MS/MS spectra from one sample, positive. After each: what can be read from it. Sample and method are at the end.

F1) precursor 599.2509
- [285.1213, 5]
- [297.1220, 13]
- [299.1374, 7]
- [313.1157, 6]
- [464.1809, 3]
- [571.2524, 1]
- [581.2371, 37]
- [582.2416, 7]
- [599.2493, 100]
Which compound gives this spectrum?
Ion C33H35N4O7+, likely [M+H]+ of C33H34N4O7; structure open. Likely class: Tetrapyrroles and derivatives. Confidence 0.88.
Assigned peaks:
285.1213: C13H19NO6+•
297.1220: C17H17N2O3+
299.1374: C17H19N2O3+
313.1157: C14H19NO7+•
464.1809: C25H26N3O6+
581.2371: C33H33N4O6+ loss of H2O
599.2493: C33H35N4O7+ precursor

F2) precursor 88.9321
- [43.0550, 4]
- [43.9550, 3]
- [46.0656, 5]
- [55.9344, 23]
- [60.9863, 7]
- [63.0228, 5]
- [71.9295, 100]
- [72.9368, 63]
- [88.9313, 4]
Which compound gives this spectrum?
Reads as inorganic or metal-containing ion. Confidence 0.80.

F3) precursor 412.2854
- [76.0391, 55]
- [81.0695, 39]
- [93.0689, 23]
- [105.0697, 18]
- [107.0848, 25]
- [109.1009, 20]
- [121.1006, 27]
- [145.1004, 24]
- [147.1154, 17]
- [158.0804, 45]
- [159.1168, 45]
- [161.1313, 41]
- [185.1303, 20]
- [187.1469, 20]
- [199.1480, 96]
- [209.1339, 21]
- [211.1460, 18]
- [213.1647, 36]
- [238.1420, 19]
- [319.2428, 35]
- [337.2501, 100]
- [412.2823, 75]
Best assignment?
Ion C26H38NO3+, likely [M+H-2H2O]+ of C26H41NO5; structure open. Likely class: Steroids and steroid derivatives. Confidence 0.87.
Assigned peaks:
76.0391: C2H6NO2+
81.0695: C6H9+
93.0689: C7H9+
105.0697: C8H9+
107.0848: C8H11+
109.1009: C8H13+
121.1006: C9H13+
145.1004: C11H13+
158.0804: C7H12NO3+
159.1168: C12H15+
161.1313: C12H17+
199.1480: C15H19+
319.2428: C24H31+ loss of C2H7NO3
412.2823: C26H38NO3+ precursor

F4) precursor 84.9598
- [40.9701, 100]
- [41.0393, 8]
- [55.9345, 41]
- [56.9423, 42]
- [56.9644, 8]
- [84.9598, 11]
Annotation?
Reads as inorganic or metal-containing ion. Confidence 0.80.

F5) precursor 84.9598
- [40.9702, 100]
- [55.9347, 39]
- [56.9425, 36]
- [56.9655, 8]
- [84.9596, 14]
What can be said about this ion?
Reads as inorganic or metal-containing ion. Confidence 0.80.

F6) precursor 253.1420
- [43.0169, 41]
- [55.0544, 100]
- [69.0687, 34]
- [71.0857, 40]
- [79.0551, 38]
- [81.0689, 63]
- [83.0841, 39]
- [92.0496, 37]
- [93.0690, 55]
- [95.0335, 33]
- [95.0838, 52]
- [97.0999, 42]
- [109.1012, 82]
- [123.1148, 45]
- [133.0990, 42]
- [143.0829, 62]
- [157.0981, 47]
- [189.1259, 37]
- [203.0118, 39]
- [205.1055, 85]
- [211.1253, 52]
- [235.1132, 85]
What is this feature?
Tentative composition C12H22NaO4+. The call may need more than this one scan. Confidence 0.64.
Assigned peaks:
43.0169: C2H3O+
55.0544: C4H7+
71.0857: C5H11+
79.0551: C6H7+
81.0689: C6H9+
93.0690: C7H9+
95.0335: C2H7O4+
109.1012: C8H13+

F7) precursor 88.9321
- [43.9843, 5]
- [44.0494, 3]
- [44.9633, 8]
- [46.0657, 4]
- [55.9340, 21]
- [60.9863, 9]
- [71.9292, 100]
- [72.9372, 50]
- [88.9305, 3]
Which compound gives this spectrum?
Reads as inorganic or metal-containing ion. Confidence 0.80.

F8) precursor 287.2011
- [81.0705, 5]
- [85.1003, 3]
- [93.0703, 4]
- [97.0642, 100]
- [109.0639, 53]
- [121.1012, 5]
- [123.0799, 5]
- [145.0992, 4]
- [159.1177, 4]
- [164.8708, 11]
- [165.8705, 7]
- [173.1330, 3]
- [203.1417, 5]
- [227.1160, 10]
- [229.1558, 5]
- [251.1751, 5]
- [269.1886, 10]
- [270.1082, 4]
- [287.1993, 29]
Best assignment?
Tentatively 4-Androstene-3,17-dione, CC12CCC3C(CCC4=CC(=O)CCC43C)C1CCC2=O (C19H26O2, [M+H]+). Confidence 0.59.
Assigned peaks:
81.0705: C6H9+
93.0703: C7H9+
97.0642: C6H9O+
109.0639: C7H9O+
121.1012: C9H13+
123.0799: C8H11O+
269.1886: C19H25O+ loss of H2O
287.1993: C19H27O2+ precursor
Structure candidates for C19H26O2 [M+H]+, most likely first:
4-Androstene-3,17-dione, CC12CCC3C(CCC4=CC(=O)CCC43C)C1CCC2=O, p=0.59
CC1C(=O)CCC2C1CC1C2CCC2=CC(=O)CCC21C, p=0.04
not listed, p=0.37

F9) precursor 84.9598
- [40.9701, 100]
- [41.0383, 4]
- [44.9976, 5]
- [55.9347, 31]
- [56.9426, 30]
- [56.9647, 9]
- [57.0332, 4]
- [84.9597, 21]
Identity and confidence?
Reads as inorganic or metal-containing ion. Confidence 0.80.

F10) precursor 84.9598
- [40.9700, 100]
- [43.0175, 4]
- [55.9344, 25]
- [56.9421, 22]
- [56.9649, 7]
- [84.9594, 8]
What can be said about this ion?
Reads as inorganic or metal-containing ion. Confidence 0.80.

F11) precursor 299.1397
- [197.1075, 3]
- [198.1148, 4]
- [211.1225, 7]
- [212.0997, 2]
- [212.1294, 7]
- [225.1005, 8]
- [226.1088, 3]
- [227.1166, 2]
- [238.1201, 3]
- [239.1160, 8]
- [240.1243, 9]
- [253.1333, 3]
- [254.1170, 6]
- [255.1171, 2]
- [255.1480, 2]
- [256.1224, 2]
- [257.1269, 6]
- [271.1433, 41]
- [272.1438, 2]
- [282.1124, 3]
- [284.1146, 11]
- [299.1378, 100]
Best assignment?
Tentative composition C17H19N2O3+. Possibly formed in the source. Confidence 0.85.
Assigned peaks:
197.1075: C13H13N2+
211.1225: C14H15N2+ loss of C3H4O3
227.1166: C14H15N2O+ loss of C3H4O2
253.1333: C16H17N2O+ loss of CH2O2
254.1170: C16H16NO2+ loss of CH3NO
271.1433: C16H19N2O2+ loss of CO
282.1124: C17H16NO3+ loss of NH3
284.1146: C16H16N2O3+•
299.1378: C17H19N2O3+ precursor

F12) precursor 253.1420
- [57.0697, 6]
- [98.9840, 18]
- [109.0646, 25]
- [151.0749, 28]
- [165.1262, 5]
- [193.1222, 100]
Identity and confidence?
Tentative composition C14H21O4+. Confidence 0.72.
Assigned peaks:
57.0697: C4H9+
109.0646: C7H9O+
151.0749: C9H11O2+
193.1222: C12H17O2+ loss of C2H4O2

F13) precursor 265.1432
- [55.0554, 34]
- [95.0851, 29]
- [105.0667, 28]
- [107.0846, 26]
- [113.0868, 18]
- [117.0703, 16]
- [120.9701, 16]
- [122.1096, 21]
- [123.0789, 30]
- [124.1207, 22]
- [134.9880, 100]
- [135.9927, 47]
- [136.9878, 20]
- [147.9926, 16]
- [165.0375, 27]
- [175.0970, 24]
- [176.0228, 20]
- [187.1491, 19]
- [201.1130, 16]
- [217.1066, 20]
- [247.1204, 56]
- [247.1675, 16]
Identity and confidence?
Tentative composition C15H21O4+. Some main peaks are unassigned, so the spectrum may be mixed.

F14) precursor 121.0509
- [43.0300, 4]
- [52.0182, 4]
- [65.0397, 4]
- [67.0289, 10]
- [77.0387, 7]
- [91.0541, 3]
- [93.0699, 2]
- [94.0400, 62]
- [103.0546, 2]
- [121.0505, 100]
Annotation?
Tentatively Purine, c1ncc2nc[nH]c2n1 (C5H4N4, [M+H]+). The call may need more than this one scan. Confidence 0.59.
Assigned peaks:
52.0182: C3H2N+ loss of C2H3N3
67.0289: C3H3N2+ loss of C2H2N2
94.0400: C4H4N3+ loss of HCN
121.0505: C5H5N4+ precursor
Structure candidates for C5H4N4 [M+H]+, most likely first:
Purine, c1ncc2nc[nH]c2n1, p=0.59
not listed, p=0.41

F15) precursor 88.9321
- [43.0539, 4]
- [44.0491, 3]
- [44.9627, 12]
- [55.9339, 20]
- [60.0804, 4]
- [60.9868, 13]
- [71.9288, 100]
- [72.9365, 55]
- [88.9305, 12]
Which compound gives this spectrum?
Reads as inorganic or metal-containing ion. Confidence 0.80.

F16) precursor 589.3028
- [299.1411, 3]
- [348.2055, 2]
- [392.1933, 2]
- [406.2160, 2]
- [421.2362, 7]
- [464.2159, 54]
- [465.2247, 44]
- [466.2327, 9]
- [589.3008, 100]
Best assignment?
Ion C33H41N4O6+, likely [M+H]+ of C33H40N4O6; structure open. Likely class: Tetrapyrroles and derivatives. Confidence 0.85.
Assigned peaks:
348.2055: C22H26N3O+
421.2362: C27H33O4+
464.2159: C26H30N3O5+
466.2327: C26H32N3O5+
589.3008: C33H41N4O6+ precursor
Structure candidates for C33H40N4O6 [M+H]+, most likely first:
CC=C1C(=CC2=NC(=Cc3[nH]c(CC4NC(=O)C(CC)=C4C)c(C)c3CCC(=O)O)C(CCC(=O)O)=C2C)NC(=O)C1C (in silico), p=0.13
not listed, p=0.87

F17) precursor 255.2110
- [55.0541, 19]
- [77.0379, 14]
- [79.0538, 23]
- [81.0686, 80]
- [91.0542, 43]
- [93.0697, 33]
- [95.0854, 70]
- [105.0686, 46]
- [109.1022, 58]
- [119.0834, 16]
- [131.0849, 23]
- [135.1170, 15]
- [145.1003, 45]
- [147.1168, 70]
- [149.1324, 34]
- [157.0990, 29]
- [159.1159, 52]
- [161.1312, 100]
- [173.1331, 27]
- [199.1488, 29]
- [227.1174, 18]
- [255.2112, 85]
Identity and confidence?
Composition C19H27+; not identified further. Confidence 1.00.
Assigned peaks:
55.0541: C4H7+
77.0379: C6H5+
79.0538: C6H7+
91.0542: C7H7+
93.0697: C7H9+
95.0854: C7H11+
131.0849: C10H11+
135.1170: C10H15+
145.1003: C11H13+
147.1168: C11H15+
149.1324: C11H17+
159.1159: C12H15+ loss of C7H12
173.1331: C13H17+ loss of C6H10
199.1488: C15H19+ loss of C4H8
255.2112: C19H27+ precursor

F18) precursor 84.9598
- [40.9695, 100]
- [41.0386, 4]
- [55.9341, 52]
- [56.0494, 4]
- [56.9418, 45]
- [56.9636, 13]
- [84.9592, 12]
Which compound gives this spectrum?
Reads as inorganic or metal-containing ion. Confidence 0.80.

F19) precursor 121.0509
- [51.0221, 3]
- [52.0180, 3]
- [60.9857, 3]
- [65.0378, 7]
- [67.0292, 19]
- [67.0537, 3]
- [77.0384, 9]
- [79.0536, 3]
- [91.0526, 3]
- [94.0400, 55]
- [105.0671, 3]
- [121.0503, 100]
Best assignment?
[M+H]+ of C5H4N4, probably Purine, c1ncc2nc[nH]c2n1. Confidence 0.83.
Assigned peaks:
52.0180: C3H2N+ loss of C2H3N3
67.0292: C3H3N2+ loss of C2H2N2
94.0400: C4H4N3+ loss of HCN
121.0503: C5H5N4+ precursor
Structure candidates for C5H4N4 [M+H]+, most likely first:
Purine, c1ncc2nc[nH]c2n1, p=0.83
not listed, p=0.17

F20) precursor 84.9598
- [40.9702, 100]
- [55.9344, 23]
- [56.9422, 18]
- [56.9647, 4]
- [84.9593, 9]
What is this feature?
Reads as inorganic or metal-containing ion. Confidence 0.80.

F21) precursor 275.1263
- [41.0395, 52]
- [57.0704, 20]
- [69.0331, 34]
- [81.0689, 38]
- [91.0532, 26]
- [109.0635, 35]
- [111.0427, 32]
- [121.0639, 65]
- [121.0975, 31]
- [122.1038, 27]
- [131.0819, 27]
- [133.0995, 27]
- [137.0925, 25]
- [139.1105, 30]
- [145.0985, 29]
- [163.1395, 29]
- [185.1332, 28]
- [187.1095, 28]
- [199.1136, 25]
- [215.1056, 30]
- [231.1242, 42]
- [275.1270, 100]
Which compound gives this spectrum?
Losses from the precursor: C2H4O2 to 215.1056. Low-mass fragments fit 57.0704 C4H9+.

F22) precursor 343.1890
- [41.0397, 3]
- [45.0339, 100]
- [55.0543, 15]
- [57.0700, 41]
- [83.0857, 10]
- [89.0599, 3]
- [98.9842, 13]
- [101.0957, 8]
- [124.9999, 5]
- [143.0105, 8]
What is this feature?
[M+H]+ of C14H31O7P; a weak lead is 2-butoxyethyl bis(2-ethoxyethyl) phosphate, CCCCOCCOP(=O)(OCCOCC)OCCOCC or something close to it. Likely class: Organic phosphoric acids and derivatives. Confidence 0.52.
Assigned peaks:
45.0339: C2H5O+
55.0543: C4H7+
57.0700: C4H9+
83.0857: C6H11+
98.9842: H4O4P+
101.0957: C6H13O+
124.9999: C2H6O4P+
143.0105: C2H8O5P+
Structure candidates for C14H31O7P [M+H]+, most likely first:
bis(2-butoxyethyl) 2-hydroxyethyl phosphate, CCCCOCCOP(=O)(OCCO)OCCOCCCC, p=0.30
CCCCOCCOCCOP(=O)(O)OCCOCCCC (in silico), p=0.11
2-butoxyethyl bis(2-ethoxyethyl) phosphate, CCCCOCCOP(=O)(OCCOCC)OCCOCC, p=0.03
not listed, p=0.56

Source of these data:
Sample origin: Homo sapiens
Acquired on: 6545 Q-TOF LC/MS
Dose: 50 uL injection
Project: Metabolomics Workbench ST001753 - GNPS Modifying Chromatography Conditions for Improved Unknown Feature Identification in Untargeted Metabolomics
Tags: GNPS
